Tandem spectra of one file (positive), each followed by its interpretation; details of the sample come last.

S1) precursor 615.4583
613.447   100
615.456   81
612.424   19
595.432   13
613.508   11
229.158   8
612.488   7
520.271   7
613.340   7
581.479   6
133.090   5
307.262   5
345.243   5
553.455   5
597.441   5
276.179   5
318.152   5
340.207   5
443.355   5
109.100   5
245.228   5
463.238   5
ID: Main product ions: 345.243 C22H33O3+, 229.158 C16H21O+. Best ion formula, uncertain: C36H64NaO6+. RT 623 s.

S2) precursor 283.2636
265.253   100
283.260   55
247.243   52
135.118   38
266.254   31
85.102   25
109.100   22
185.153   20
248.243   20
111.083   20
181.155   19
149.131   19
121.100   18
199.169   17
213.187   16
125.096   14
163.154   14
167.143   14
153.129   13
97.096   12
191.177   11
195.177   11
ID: Mass differences fit H2O to 265.253, 2 H2O to 247.243. By mass alone: 85.102 C6H13+. RT 628 s.

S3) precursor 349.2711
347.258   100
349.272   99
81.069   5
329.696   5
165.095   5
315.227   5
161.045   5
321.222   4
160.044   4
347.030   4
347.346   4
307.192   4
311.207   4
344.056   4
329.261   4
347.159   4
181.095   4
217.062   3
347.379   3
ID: Best ion formula, uncertain: C20H38NaO3+. Another ion of the same compound would help confirm this. RT 626 s.

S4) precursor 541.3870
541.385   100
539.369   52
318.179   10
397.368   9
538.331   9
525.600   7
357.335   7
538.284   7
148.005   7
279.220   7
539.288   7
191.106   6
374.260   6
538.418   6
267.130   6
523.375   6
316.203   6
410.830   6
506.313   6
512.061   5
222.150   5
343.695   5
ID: Mass differences fit H2O to 523.375. Formula candidates: C29H53N2O7+ 0.23. RT 621 s.

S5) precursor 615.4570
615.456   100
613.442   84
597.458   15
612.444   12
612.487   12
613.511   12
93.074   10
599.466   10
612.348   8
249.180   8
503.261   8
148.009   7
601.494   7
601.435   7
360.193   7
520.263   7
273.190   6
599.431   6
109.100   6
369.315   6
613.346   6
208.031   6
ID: Best ion formula, uncertain: C36H64NaO6+. This scan alone may not settle the call. RT 628 s.

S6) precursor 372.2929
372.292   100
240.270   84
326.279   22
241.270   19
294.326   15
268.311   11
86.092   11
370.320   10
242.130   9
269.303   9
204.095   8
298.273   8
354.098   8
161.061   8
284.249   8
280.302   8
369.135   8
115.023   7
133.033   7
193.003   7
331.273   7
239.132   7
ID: Best ion formula, uncertain: C21H42NO2S+. This scan alone may not settle the call. RT 615 s.

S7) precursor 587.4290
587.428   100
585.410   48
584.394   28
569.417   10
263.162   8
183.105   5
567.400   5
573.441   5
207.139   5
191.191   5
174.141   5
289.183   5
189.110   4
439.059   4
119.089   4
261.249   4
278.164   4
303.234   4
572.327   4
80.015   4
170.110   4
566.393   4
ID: Mass differences fit H2O to 569.417. Best ion formula, uncertain: C34H60NaO6+. This scan alone may not settle the call. RT 623 s.

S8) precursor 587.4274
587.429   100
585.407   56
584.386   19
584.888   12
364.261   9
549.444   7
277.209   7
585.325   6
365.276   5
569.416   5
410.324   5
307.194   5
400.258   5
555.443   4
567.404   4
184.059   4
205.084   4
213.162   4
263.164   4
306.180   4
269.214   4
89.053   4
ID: Best ion formula, uncertain: C34H60NaO6+. This scan alone may not settle the call. RT 618 s.

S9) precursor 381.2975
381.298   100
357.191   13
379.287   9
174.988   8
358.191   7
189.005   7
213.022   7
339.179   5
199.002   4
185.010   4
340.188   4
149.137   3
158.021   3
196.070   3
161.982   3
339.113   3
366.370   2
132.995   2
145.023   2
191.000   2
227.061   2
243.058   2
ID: Best ion formula, uncertain: C21H42NaO4+. This scan alone may not settle the call. RT 626 s.

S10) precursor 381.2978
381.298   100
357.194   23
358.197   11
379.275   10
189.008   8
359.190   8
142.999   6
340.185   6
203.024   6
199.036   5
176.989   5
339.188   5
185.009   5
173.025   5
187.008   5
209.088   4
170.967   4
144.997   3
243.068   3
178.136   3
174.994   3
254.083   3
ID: Best ion formula, uncertain: C21H42NaO4+. This scan alone may not settle the call. RT 628 s.

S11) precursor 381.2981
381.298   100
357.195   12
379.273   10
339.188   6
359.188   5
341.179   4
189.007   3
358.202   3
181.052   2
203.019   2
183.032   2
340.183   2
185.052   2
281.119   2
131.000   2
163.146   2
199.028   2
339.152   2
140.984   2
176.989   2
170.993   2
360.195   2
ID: Best ion formula, uncertain: C21H42NaO4+. This scan alone may not settle the call. RT 627 s.

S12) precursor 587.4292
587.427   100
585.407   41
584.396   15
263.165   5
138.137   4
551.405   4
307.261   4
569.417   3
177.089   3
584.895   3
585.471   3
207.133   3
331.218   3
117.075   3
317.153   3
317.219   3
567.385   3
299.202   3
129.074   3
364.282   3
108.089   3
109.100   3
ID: Best ion formula, uncertain: C34H60NaO6+. This scan alone may not settle the call. RT 617 s.

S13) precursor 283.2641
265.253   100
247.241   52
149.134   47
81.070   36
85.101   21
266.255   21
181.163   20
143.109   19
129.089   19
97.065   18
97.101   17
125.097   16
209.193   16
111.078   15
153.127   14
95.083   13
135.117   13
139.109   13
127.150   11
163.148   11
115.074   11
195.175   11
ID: Mass differences fit H2O to 265.253. By mass alone: 125.097 C8H13O+, 97.101 C7H13+, 97.065 C6H9O+, 85.101 C6H13+, 81.070 C6H9+. RT 627 s.

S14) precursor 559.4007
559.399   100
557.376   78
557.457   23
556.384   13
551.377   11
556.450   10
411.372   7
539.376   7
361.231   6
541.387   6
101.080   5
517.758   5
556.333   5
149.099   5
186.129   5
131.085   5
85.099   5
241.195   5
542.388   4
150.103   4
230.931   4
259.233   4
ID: Assigned ions: 541.387 C34H53O5+, 131.085 C10H11+. Best ion formula, uncertain: C34H55O6+. RT 622 s.

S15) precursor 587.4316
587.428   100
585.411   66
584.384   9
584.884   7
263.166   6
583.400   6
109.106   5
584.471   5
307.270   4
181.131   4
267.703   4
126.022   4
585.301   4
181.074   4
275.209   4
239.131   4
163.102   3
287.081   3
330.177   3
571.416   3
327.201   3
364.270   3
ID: Best ion formula, uncertain: C34H60NaO6+. This scan alone may not settle the call. RT 621 s.

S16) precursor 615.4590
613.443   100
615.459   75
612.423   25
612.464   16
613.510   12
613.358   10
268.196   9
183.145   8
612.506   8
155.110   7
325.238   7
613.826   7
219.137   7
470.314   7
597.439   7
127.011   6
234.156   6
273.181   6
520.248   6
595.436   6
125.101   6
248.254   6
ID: Assigned ions: 325.238 C19H33O4+, 273.181 C16H26NaO2+, 219.137 C14H19O2+. Best ion formula, uncertain: C36H64NaO6+. RT 622 s.

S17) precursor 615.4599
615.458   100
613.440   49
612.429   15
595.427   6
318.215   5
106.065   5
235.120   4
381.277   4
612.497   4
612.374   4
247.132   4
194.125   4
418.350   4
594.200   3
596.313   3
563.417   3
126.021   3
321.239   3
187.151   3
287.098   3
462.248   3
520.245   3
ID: Best ion formula, uncertain: C36H64NaO6+. This scan alone may not settle the call. RT 616 s.

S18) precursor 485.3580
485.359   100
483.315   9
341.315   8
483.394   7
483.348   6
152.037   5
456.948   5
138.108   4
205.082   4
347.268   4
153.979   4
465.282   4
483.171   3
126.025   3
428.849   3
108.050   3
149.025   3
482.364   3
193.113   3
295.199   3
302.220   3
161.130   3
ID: Best ion formula, uncertain: C29H50NaO4+. Another ion of the same compound would help confirm this. RT 617 s.

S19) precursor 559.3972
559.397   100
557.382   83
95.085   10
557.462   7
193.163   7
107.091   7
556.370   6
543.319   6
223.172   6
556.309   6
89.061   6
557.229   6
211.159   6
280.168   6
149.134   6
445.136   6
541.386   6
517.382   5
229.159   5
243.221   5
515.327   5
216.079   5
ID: By mass alone: 95.085 C7H11+, 89.061 C4H9O2+. Formula candidates: C29H55N2O8+ 0.44. RT 620 s.

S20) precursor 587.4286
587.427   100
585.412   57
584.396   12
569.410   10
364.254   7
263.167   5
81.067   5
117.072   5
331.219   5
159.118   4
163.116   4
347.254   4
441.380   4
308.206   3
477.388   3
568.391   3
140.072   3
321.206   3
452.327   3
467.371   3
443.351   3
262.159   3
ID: Best ion formula, uncertain: C34H60NaO6+. This scan alone may not settle the call. RT 616 s.

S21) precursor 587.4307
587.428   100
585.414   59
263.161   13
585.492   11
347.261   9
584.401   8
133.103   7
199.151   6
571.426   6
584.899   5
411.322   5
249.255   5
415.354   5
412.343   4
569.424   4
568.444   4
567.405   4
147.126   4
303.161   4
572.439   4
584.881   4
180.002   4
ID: Best ion formula, uncertain: C34H60NaO6+. This scan alone may not settle the call. RT 619 s.

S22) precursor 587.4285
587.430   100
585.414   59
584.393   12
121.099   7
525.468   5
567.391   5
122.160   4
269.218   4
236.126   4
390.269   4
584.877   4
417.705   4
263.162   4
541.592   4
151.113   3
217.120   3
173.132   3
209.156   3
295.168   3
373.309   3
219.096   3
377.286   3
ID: Best ion formula, uncertain: C34H60NaO6+. This scan alone may not settle the call. RT 620 s.

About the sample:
Organism: Mus musculus
Instrument: maXis
Preparation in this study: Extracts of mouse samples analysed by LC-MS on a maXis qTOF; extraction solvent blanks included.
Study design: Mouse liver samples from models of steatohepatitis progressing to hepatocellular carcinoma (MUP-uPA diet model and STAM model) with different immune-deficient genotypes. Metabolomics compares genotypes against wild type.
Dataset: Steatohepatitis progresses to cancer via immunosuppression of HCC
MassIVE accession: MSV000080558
